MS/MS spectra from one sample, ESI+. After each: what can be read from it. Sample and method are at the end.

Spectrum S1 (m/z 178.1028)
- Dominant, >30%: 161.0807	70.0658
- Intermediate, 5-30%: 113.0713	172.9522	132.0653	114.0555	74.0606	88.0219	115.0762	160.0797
Fragments with one fitting formula: 74.0606 C3H8NO+. Formula: undetermined. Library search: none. Elutes at 1.8 min.

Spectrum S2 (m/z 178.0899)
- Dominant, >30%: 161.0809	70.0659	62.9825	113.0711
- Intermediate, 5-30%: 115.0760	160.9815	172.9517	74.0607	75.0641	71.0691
Composition C6H13N2O4+; not identified further. What was isolated is the M+1 isotope of that ion. Elutes at 1.8 min.

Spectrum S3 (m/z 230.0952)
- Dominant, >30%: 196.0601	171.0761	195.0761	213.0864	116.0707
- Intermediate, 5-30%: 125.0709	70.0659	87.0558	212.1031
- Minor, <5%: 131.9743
Composition C9H16N3O2S+; not identified further. A better scan would help confirm this. Much of the strong signal is not assigned to this ion. Elutes at 2.1 min.

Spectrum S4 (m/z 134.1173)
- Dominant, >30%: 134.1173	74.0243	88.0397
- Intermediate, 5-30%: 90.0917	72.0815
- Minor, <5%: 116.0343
Ion formula probably C6H16NO2+. Elutes at 1.8 min.

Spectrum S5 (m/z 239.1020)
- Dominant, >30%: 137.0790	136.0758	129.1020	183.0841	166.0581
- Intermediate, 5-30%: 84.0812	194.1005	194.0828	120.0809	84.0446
Composition C11H15N2O4+; not identified further. Much of the strong signal is not assigned to this ion. Elutes at 2.3 min.

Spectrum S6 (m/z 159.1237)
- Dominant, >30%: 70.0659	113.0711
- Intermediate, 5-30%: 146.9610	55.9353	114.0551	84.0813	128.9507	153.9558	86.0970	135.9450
Ion formula probably C6H15N4O+. Confidence 0.70. Elutes at 1.9 min.
Peaks: 113.0711 = C5H9N2O+ (loss of CH6N2); 86.0970 = C5H12N+ (loss of CH3N3O); 84.0813 = C5H10N+ (loss of CH5N3O); 70.0659 = C4H8N+ (loss of C2H7N3O)

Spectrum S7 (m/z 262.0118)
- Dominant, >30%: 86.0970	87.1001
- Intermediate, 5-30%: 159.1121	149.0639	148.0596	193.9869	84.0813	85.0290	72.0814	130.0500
Fragments with one fitting formula: 130.0500 C5H8NO3+, 85.0290 C4H5O2+. Formula: undetermined. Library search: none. Elutes at 2.3 min.

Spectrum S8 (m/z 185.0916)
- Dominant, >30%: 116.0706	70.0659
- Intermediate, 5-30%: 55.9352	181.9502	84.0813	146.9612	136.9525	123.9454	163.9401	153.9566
C8H13N2O3+; most likely C8H12N2O3 as [M+H]+. No structure assigned. Confidence 0.89. Elutes at 2.1 min.
Peaks: 116.0706 = C5H10NO2+ (loss of C3H3NO); 84.0813 = C5H10N+; 70.0659 = C4H8N+

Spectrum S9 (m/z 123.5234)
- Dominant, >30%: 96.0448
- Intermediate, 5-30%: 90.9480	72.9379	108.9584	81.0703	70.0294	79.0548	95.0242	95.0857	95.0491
Formula: undetermined. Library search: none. Elutes at 2.2 min.

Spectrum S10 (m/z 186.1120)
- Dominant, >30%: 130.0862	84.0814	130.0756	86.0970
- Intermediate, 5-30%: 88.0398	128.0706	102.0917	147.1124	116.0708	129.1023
C9H16NO3+; most likely C9H15NO3 as [M+H]+. No structure assigned. Confidence 0.75. Elutes at 2.3 min.
Peaks: 130.0862 = C6H12NO2+ (loss of C3H4O); 128.0706 = C6H10NO2+ (loss of C3H6O); 116.0708 = C5H10NO2+ (loss of C4H6O); 102.0917 = C5H12NO+ (loss of C4H4O2); 88.0398 = C3H6NO2+ (loss of C6H10O); 86.0970 = C5H12N+; 84.0814 = C5H10N+

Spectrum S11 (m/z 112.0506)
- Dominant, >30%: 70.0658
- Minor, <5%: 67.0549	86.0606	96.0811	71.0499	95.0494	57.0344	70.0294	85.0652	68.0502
Composition C4H6N3O+; not identified further. A better scan would help confirm this. Much of the strong signal is not assigned to this ion. Elutes at 1.8 min.

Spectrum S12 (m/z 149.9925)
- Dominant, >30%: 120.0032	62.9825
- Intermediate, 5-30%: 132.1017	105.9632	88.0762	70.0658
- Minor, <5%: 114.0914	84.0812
Formula: undetermined. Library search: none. Elutes at 1.7 min.

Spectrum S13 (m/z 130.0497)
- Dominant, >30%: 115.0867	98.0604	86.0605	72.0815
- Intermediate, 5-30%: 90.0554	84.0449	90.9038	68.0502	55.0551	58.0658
Ion formula probably C5H8NO3+. Elutes at 1.8 min.

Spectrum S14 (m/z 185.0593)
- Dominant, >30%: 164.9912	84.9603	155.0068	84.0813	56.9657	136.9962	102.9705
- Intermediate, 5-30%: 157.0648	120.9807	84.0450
Mass differences fit CO to 157.0648. Fragments with one fitting formula: 157.0648 C11H9O+. Formula: undetermined. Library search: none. Elutes at 1.7 min.

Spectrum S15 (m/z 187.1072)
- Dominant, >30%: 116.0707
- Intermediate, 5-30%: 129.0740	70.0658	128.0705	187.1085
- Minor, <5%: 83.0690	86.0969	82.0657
Likely Alanyl-proline, CC(N)C(=O)N1CCCC1C(=O)O or a close isomer (C8H14N2O3, [M+H]+). Confidence 0.72. Elutes at 2.3 min.
Possible structures for C8H14N2O3 [M+H]+ (probability): Alanyl-proline, CC(N)C(=O)N1CCCC1C(=O)O (72%); none of these (28%)
Peaks: 187.1085 = C8H15N2O3+ precursor; 128.0705 = C6H10NO2+ (loss of C2H5NO); 116.0707 = C5H10NO2+ (loss of C3H5NO); 70.0658 = C4H8N+

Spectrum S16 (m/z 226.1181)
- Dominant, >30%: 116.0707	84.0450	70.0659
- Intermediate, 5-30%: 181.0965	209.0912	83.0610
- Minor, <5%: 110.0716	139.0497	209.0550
C10H16N3O3+; most likely C10H15N3O3 as [M+H]+. No structure assigned. A better scan would help confirm this. Confidence 0.92. Elutes at 2.0 min.
Possible structures for C10H15N3O3 [M+H]+ (probability): NC1=NC(C(=O)N2CCCC2C(=O)O)CC1 (in silico) (15%); none of these (85%)
Peaks: 116.0707 = C5H10NO2+; 110.0716 = C5H8N3+; 84.0450 = C4H6NO+; 83.0610 = C4H7N2+; 70.0659 = C4H8N+

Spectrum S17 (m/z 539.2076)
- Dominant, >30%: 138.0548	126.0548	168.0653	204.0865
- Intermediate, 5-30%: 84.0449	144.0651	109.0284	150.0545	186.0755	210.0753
Likely (NAG)(DAM)-None, CC(=O)NC1C(OC2C(COC(C)=O)OC(O)C(NC(C)=O)C2OC(C)C(=O)O)OC(CO)C(O)C1O or a close isomer (C21H34N2O14, [M+H]+). Likely class: Organooxygen compounds. Confidence 0.74. Elutes at 2.3 min.
Possible structures for C21H34N2O14 [M+H]+ (probability): (NAG)(DAM)-None, CC(=O)NC1C(OC2C(COC(C)=O)OC(O)C(NC(C)=O)C2OC(C)C(=O)O)OC(CO)C(O)C1O (46%); (DAG)(NAM)-None, CC(=O)NC1C(OC2C(CO)OC(O)C(NC(C)=O)C2OC(C)C(=O)O)OC(COC(C)=O)C(O)C1O (3%); none of these (51%)
Peaks: 204.0865 = C8H14NO5+; 186.0755 = C8H12NO4+; 168.0653 = C8H10NO3+; 150.0545 = C8H8NO2+; 144.0651 = C6H10NO3+; 138.0548 = C7H8NO2+; 126.0548 = C6H8NO2+; 109.0284 = C6H5O2+; 84.0449 = C4H6NO+

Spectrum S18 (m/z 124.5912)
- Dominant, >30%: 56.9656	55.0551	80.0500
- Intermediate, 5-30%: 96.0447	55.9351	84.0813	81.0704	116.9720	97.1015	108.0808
Formula: undetermined. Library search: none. Elutes at 2.3 min.

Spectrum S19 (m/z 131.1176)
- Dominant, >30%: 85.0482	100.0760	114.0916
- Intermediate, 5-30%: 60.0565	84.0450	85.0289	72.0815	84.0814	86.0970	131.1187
Composition C6H15N2O+; not identified further. A better scan would help confirm this. Confidence 0.98. Elutes at 1.8 min.
Peaks: 131.1187 = C6H15N2O+ precursor; 114.0916 = C6H12NO+ (loss of NH3); 100.0760 = C5H10NO+ (loss of CH5N); 86.0970 = C5H12N+ (loss of CH3NO); 84.0814 = C5H10N+ (loss of CH5NO); 72.0815 = C4H10N+ (loss of C2H5NO)

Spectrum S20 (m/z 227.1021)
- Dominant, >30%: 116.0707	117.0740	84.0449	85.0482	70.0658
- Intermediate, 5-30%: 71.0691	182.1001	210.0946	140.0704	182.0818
C10H15N2O4+; most likely C10H14N2O4 as [M+H]+. No structure assigned. Likely class: Carboxylic acids and derivatives. Confidence 0.90. Elutes at 2.2 min.
Peaks: 182.0818 = C9H12NO3+ (loss of CH3NO); 140.0704 = C7H10NO2+ (loss of C3H5NO2); 116.0707 = C5H10NO2+; 84.0449 = C4H6NO+; 70.0658 = C4H8N+

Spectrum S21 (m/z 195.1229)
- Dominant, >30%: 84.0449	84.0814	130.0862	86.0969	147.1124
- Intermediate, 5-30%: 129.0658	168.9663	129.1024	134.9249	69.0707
Fragments with one fitting formula: 130.0862 C6H12NO2+, 129.1024 C6H13N2O+, 86.0969 C5H12N+, 84.0814 C5H10N+, 84.0449 C4H6NO+. Often a marker: 86.0969 (leucine or isoleucine immonium), 84.0814 (lysine or pipecolate immonium), 84.0449 (glutamate or glutamine fragment); isomers are possible. Formula: undetermined. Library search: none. Elutes at 2.1 min.

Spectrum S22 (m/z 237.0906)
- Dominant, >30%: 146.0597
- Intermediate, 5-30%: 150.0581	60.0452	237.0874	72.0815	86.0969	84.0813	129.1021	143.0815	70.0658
Ion formula probably C8H17N2O4S+. This spectrum alone may not be enough to confirm it. Elutes at 2.3 min.

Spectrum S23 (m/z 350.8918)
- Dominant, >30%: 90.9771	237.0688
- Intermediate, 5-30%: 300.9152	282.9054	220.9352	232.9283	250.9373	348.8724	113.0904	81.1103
Likely inorganic or metal-containing ion. Confidence 0.80. Elutes at 1.7 min.

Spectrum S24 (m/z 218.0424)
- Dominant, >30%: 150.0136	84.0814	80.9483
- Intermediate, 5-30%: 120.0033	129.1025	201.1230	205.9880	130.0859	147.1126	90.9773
Formula: undetermined. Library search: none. Elutes at 1.7 min.

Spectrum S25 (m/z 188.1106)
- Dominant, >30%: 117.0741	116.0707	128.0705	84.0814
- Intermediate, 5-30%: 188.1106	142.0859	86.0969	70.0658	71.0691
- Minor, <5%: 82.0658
C8H15N2O3+; most likely C8H14N2O3 as [M+H]+. No structure assigned. What was isolated is the M+1 isotope of that ion. Confidence 0.84. Elutes at 2.1 min.

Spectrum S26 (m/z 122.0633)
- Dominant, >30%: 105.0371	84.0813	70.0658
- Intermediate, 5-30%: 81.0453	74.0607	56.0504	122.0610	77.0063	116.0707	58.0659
Ion formula probably C4H12NOS+. This spectrum alone may not be enough to confirm it. Confidence 0.84. Elutes at 1.7 min.
Peaks: 105.0371 = C4H9OS+ (loss of NH3); 77.0063 = C2H5OS+ (loss of C2H7N); 74.0607 = C3H8NO+ (loss of CH4S); 70.0658 = C4H8N+ (loss of H4OS); 58.0659 = C3H8N+ (loss of CH4OS); 56.0504 = C3H6N+ (loss of CH6OS)

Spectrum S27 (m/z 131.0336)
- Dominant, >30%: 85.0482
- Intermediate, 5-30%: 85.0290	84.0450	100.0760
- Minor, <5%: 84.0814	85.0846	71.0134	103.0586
C5H7O4+; most likely C5H6O4 as [M+H]+. No structure assigned. Much of the strong signal is not assigned to this ion. Elutes at 1.8 min.

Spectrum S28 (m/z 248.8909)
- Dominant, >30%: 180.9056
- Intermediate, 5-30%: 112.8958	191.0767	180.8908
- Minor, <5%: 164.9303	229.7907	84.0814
Likely inorganic or metal-containing ion. Confidence 0.80. Elutes at 1.7 min.

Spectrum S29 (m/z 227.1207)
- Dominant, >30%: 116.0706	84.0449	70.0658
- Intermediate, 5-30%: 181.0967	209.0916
Fragments with one fitting formula: 84.0449 C4H6NO+. Often a marker: 84.0449 (glutamate or glutamine fragment); isomers are possible. Formula: undetermined. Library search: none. Elutes at 2.2 min.

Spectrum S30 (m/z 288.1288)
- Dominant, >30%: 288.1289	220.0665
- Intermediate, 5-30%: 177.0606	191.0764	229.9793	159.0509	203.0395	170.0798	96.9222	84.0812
Mass differences fit C5H8 to 220.0665. Fragments with one fitting formula: 84.0812 C5H10N+. Formula: undetermined. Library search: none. Elutes at 1.7 min.

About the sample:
MS platform: Q Exactive
Study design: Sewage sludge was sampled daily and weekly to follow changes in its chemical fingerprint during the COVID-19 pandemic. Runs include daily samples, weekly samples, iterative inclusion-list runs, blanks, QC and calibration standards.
Material: sewage sludge
Method: iterative inclusion list acquisition
Study: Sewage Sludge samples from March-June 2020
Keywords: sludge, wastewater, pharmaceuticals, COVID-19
